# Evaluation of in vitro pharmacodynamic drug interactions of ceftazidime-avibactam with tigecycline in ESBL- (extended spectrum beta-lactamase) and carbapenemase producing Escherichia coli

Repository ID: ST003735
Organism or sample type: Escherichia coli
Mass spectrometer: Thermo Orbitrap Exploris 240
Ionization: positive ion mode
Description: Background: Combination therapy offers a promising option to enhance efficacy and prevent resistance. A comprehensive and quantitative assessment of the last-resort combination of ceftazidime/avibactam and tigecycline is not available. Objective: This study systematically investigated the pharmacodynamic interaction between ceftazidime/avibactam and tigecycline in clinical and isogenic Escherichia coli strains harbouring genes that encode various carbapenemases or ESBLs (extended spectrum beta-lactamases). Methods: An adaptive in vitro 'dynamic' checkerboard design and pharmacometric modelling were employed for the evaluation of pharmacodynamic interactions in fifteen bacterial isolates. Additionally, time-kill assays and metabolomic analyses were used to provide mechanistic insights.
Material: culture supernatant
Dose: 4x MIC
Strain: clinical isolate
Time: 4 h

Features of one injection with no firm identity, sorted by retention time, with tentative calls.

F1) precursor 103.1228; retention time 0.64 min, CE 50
strong (>30%): 86.0965 [C5H12N+ (loss of NH3)]
medium (5-30%): 59.1675
Likely Cadaverine, NCCCCCN (C5H14N2, [M+H]+). Class: Organonitrogen compounds. A better scan would help confirm this. Confidence 0.85.
Possible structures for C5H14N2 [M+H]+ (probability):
Cadaverine, NCCCCCN (0.85)
other (0.15)

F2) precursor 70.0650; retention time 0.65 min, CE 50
strong (>30%): 70.0650 [C4H8N+ precursor]
weak (<5%): 41.0385 [C3H5+ (loss of CH3N)] 43.0542 [C3H7+ (loss of HCN)] 68.0492
The ion is C4H8N+. May be an in-source fragment. Confidence 0.99.

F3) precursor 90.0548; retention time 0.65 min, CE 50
strong (>30%): 44.0494 [C2H6N+ (loss of CH2O2)]
weak (<5%): 72.0806
[M+H]+ of C3H7NO2; best candidate, uncertain: Alanine, CC(N)C(=O)O. Class: Carboxylic acids and derivatives. Confidence 0.51.
Possible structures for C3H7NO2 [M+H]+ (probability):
Alanine, CC(N)C(=O)O (0.51)
Sarcosine, CNCC(=O)O (0.13)
other (0.36)

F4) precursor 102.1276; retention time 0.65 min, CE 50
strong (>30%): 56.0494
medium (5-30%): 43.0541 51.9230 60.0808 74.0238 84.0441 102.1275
The ion is C6H16N+.

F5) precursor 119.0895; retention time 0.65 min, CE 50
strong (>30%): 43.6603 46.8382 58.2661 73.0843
Ion formula probably C5H12NO2+. What was isolated is the M+1 isotope of that ion.

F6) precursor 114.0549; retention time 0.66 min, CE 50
strong (>30%): 44.0494 [C2H6N+ (loss of C3H2O2)] 53.8934 68.0493 [C4H6N+ (loss of CH2O2)] 114.0552 [C5H8NO2+ precursor]
Likely formula C5H7NO2 ([M+H]+, ion C5H8NO2+). Confidence 0.83. The spectrum may be mixed.
Possible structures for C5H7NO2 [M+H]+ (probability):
1-Pyrroline-5-carboxylic acid, O=C(O)C1CCC=N1 (0.15)
Acetic acid, 2-(prop-2-ynylamino)-, C#CCNCC(=O)O (0.04)
2,5-Dihydro-1H-pyrrole-2-carboxylic acid, O=C(O)C1C=CCN1 (0.04)
other (0.77)

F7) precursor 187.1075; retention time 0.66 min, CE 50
strong (>30%): 70.0652 [C4H8N+]
medium (5-30%): 103.8708 122.8363 128.8500
Likely formula C8H14N2O3 ([M+H]+, ion C8H15N2O3+). Class: Carboxylic acids and derivatives. Confidence 0.83.
Possible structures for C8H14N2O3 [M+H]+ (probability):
Alanyl-proline, CC(N)C(=O)N1CCCC1C(=O)O (0.35)
Methyl prolylglycinate, COC(=O)CNC(=O)C1CCCN1 (0.03)
other (0.62)

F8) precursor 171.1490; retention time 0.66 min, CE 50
strong (>30%): 44.8406 46.0653 [C2H8N+] 70.4230 84.0452 [C4H6NO+ (loss of C5H13N)] 89.0704 [C3H9N2O+ (loss of C6H10)] 112.3272
Likely formula C9H18N2O ([M+H]+, ion C9H19N2O+). Confidence 0.84.

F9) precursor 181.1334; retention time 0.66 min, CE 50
strong (>30%): 70.0650 [C4H8N+]
medium (5-30%): 65.9029 77.0406
Likely formula C10H16N2O ([M+H]+, ion C10H17N2O+). Confidence 0.79. The spectrum may be mixed.

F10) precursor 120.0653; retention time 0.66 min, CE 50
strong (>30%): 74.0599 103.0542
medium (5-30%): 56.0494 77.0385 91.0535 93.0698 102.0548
The ion is C4H10NO3+.

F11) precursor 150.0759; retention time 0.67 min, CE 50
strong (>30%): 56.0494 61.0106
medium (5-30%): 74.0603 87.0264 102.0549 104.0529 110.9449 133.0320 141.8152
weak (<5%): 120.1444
Likely formula C5H11NO4 ([M+H]+, ion C5H12NO4+). Some main peaks are unassigned, so the spectrum may be mixed. The spectrum may be mixed.

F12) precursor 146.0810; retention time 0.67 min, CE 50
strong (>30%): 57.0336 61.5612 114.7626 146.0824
The ion is C6H12NO3+. A better scan would help confirm this.

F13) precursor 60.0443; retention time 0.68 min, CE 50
strong (>30%): 43.0178 [C2H3O+ (loss of NH3)] 60.0443 [C2H6NO+ precursor]
weak (<5%): 42.0338 [C2H4N+ (loss of H2O)]
The ion is C2H6NO+. Class: Carboximidic acids and derivatives. Confidence 1.00.

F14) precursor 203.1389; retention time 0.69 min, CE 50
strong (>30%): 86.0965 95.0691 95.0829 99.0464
The ion is C9H19N2O3+.

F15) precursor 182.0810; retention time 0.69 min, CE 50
strong (>30%): 107.8810 119.0487 [C8H7O+ (loss of CH5NO2)] 123.0445 [C7H7O2+ (loss of C2H5NO)] 136.0756 [C8H10NO+ (loss of CH2O2)]
Tentatively Tyrosine, NC(Cc1ccc(O)cc1)C(=O)O or a related isomer (C9H11NO3, [M+H]+). Confidence 0.53.
Possible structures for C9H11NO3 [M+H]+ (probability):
Tyrosine, NC(Cc1ccc(O)cc1)C(=O)O (0.48)
o-Tyrosine, NC(Cc1ccccc1O)C(=O)O (0.06)
other (0.46)

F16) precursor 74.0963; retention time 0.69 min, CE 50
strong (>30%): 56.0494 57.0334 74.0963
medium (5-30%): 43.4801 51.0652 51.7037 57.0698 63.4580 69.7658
Ion formula probably C4H12N+. The spectrum may be mixed.

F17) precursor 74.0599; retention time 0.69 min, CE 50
strong (>30%): 56.0494 [C3H6N+ (loss of H2O)] 57.0334 [C3H5O+ (loss of NH3)] 74.0600 [C3H8NO+ precursor]
medium (5-30%): 42.5747 44.9273 52.7594
The ion is C3H8NO+. Confidence 0.99.
Possible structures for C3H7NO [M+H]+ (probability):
2-aminoprop-2-en-1-ol, C=C(N)CO (0.28)
Propanamide, CCC(N)=O (0.12)
N-Methylacetamide, CNC(C)=O (0.11)
other (0.49)

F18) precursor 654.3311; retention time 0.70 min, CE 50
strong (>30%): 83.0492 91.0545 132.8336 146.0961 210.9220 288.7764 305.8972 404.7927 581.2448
Ion formula probably C33H54NO8P2+. A better scan would help confirm this.

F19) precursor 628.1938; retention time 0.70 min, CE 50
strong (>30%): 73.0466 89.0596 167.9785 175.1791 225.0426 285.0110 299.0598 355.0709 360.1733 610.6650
Likely siloxane background ion. A better scan would help confirm this. Confidence 0.93.

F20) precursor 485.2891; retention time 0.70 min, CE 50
strong (>30%): 91.0541 [C7H7+ benzyl/tropylium] 133.1011 [C10H13+]
medium (5-30%): 104.0620 105.0698 [C8H9+]
Likely CCCc1ccc(C2OC(C(O)CO)C3OC(c4ccc(CCC)cc4)OC(CCC)C3O2)cc1 (C29H40O6, [M+H]+). Class: Benzene and substituted derivatives. Confidence 0.87.
Possible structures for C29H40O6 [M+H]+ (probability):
CCCc1ccc(C2OC(C(O)CO)C3OC(c4ccc(CCC)cc4)OC(CCC)C3O2)cc1 (0.87)
other (0.13)

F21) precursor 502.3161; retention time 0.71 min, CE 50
strong (>30%): 57.0704 [C4H9+] 89.0600 91.0543 [C7H7+] 294.1460 [C16H22O5+•] 442.7738
[M+NH4]+ of C29H40O6; best candidate, uncertain: CCCc1ccc(C2OC(C(O)CO)C3OC(c4ccc(CCC)cc4)OC(CCC)C3O2)cc1. A better scan would help confirm this. Confidence 0.63.
Possible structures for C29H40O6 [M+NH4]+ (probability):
CCCc1ccc(C2OC(C(O)CO)C3OC(c4ccc(CCC)cc4)OC(CCC)C3O2)cc1 (0.63)
other (0.37)

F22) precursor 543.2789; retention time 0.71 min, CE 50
strong (>30%): 272.1433 [C20H18N+] 543.2795 [C40H35N2+ precursor]
medium (5-30%): 270.1272 [C20H16N+] 284.1440 [C21H18N+] 360.1751 [C27H22N+] 451.2195
weak (<5%): 91.0540 [C7H7+] 141.0701 [C11H9+] 282.1274 [C21H16N+] 283.1362
Ion formula probably C40H35N2+. Confidence 0.53.

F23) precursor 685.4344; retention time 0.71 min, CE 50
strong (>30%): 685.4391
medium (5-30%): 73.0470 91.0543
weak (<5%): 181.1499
The ion is C42H63NaO4P+. Another ion of the same compound would help confirm this.

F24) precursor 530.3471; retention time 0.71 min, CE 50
strong (>30%): 91.0542 [C7H7+] 133.1015 [C10H13+]
medium (5-30%): 87.9381 89.0405 110.9253 111.0808 [C7H11O+] 252.9921 374.1255 434.2556
Ion formula probably C31H48NO6+. Confidence 0.73.
Possible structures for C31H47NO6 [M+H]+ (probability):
CCC(Cc1ccccc1)C(OC(=O)C1CCCCN1C(=O)C1(O)OC(C(C)C)CCC(C)C1=O)C(C)C (0.11)
other (0.89)

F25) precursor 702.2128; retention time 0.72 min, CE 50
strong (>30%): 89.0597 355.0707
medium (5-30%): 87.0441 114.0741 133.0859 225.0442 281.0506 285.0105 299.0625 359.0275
Low-mass fragments fit 133.0859 C6H13O3+, 89.0597 C4H9O2+, 87.0441 C4H7O2+. The spectrum may be mixed.

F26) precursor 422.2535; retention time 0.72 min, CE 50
strong (>30%): 57.0696 [C4H9+] 75.0852 89.0600 181.8037
Ion formula probably C23H36NO6+. Confidence 0.78.

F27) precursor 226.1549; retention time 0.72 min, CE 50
strong (>30%): 70.0651 [C4H8N+] 84.0806 [C5H10N+] 95.0857 [C7H11+] 125.0709 [C6H9N2O+] 209.1284 [C11H17N2O2+ (loss of NH3)]
medium (5-30%): 55.0544 [C4H7+] 57.0334 [C3H5O+] 79.0546 [C6H7+] 81.0698 [C6H9+] 131.0858 [C10H11+ (loss of CH9N3O2)]
Likely formula C11H19N3O2 ([M+H]+, ion C11H20N3O2+). Class: Carboxylic acids and derivatives. Confidence 0.76. The spectrum may be mixed.
Possible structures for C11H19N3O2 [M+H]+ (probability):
NCCCCC1NC(=O)C2CCCN2C1=O (0.30)
other (0.70)

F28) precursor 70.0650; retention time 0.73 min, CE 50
strong (>30%): 70.0650 [C4H8N+ precursor]
weak (<5%): 41.0385 [C3H5+ (loss of CH3N)] 43.0541 [C3H7+ (loss of HCN)] 68.0493
The ion is C4H8N+. May be an in-source fragment. Confidence 0.99.

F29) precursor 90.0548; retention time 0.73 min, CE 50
strong (>30%): 44.0494 [C2H6N+ (loss of CH2O2)]
medium (5-30%): 90.0551 [C3H8NO2+ precursor]
Likely formula C3H7NO2 ([M+H]+, ion C3H8NO2+). A better scan would help confirm this. Confidence 0.71.
Possible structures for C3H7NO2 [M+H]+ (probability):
Alanine, CC(N)C(=O)O (0.31)
other (0.69)

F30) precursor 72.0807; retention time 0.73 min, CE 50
strong (>30%): 55.0542 [C4H7+ (loss of NH3)] 72.0807 [C4H10N+ precursor]
medium (5-30%): 57.0573
The ion is C4H10N+. May be an in-source fragment. Confidence 1.00.

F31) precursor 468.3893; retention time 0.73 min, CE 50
strong (>30%): 57.0698 [C4H9+] 71.0854 [C5H11+] 89.0596
medium (5-30%): 55.0543 [C4H7+] 69.0698 [C5H9+] 85.1012 [C6H13+] 91.0544 [C7H7+] 95.0853 [C7H11+] 133.0858 450.2288
Tentatively Hexaethylene glycol monododecyl ether, CCCCCCCCCCCCOCCOCCOCCOCCOCCOCCO or a related isomer (C24H50O7, [M+NH4]+). Class: Organooxygen compounds. Confidence 0.53.
Possible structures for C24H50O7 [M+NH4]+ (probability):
Hexaethylene glycol monododecyl ether, CCCCCCCCCCCCOCCOCCOCCOCCOCCOCCO (0.53)
other (0.47)

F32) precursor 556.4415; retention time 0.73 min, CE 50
strong (>30%): 89.0595 [C4H9O2+] 133.0855 [C6H13O3+]
medium (5-30%): 71.0854 [C5H11+] 73.0648 [C4H9O+] 85.1012 [C6H13+] 87.0442 [C4H7O2+]
weak (<5%): 69.0699 [C5H9+] 272.1465
[M+NH4]+ of C28H58O9; probably Octaethylene glycol monododecyl ether, CCCCCCCCCCCCOCCOCCOCCOCCOCCOCCOCCOCCO or a near isomer. Class: Organooxygen compounds. Confidence 0.73.
Possible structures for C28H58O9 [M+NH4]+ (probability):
Octaethylene glycol monododecyl ether, CCCCCCCCCCCCOCCOCCOCCOCCOCCOCCOCCOCCO (0.73)
other (0.27)

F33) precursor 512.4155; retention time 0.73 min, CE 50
strong (>30%): 57.0698 [C4H9+] 71.0855 [C5H11+] 89.0596 [C4H9O2+]
medium (5-30%): 73.0648 [C4H9O+] 85.1012 [C6H13+] 133.0863 [C6H13O3+] 133.0978
weak (<5%): 69.0699 [C5H9+] 177.1123 [C8H17O4+]
Tentatively Dodecylheptaglycol, CCCCCCCCCCCCOCCOCCOCCOCCOCCOCCOCCO or a related isomer (C26H54O8, [M+NH4]+). Class: Organooxygen compounds. Confidence 0.52.
Possible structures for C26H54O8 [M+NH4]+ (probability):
Dodecylheptaglycol, CCCCCCCCCCCCOCCOCCOCCOCCOCCOCCOCCO (0.52)
other (0.48)

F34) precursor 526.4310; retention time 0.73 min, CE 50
strong (>30%): 57.0698 [C4H9+] 71.0854 [C5H11+] 89.0596 133.0856
medium (5-30%): 85.1010 [C6H13+] 87.0441 [C4H7O2+] 105.0333 [C7H5O+] 177.1125 227.2013 [C14H27O2+] 234.1299
Tentatively CCCCCCCCCCCCCOCCOCCOCCOCCOCCOCCOCCO or a related isomer (C27H56O8, [M+NH4]+). Confidence 0.68.
Possible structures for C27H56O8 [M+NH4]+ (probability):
CCCCCCCCCCCCCOCCOCCOCCOCCOCCOCCOCCO (0.68)
CC(C)CCCCCCCCCCOCCOCCOCCOCCOCCOCCOCCO (0.04)
other (0.28)
